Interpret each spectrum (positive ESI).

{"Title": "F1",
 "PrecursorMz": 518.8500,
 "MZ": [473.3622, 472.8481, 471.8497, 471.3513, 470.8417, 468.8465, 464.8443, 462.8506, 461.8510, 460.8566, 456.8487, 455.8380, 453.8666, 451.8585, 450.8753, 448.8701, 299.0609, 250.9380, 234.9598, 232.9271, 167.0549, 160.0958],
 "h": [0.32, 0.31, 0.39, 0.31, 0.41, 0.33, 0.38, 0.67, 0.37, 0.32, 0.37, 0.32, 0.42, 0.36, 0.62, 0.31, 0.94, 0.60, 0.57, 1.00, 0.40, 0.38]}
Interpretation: Likely inorganic or metal-containing ion. Confidence 0.65. Eluted at 2.4 min.

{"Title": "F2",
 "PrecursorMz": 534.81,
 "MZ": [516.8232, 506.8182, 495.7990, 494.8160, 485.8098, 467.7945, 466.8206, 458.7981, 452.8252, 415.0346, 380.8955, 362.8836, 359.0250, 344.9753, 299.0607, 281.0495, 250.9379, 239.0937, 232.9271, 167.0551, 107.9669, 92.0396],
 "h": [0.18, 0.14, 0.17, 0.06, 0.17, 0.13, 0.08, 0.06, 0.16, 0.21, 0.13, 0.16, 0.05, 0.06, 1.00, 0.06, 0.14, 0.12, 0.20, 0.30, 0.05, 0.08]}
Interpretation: Likely inorganic or metal-containing ion. Confidence 0.80. Eluted at 2.2 min.

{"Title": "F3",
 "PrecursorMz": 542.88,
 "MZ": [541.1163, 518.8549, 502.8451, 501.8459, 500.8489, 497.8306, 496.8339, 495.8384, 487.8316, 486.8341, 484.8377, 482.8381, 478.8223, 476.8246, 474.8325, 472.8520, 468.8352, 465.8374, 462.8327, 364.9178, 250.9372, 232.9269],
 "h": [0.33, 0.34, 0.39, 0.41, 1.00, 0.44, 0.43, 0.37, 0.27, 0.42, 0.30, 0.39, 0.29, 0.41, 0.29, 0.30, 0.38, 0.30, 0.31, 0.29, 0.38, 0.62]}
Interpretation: Likely inorganic or metal-containing ion. Confidence 0.65. Eluted at 2.3 min.

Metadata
Organism or sample type: Nostoc punctiforme
Instrument: Q Exactive
Study design: Nostoc punctiforme wild type and a pks2 knockout mutant were grown on nitrogen-replete (BG11) and nitrogen-free (BG110) agar. Colonies and surrounding agar were extracted to compare metabolite profiles between mutant and wild type.
Preparation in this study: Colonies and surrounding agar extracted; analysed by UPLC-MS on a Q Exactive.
Extract: agar surrounding colonies
Strain: ATCC 29133 (PCC 73102)
Genotype: wild type
Title: Nostoc punctiforme ATCC 29133
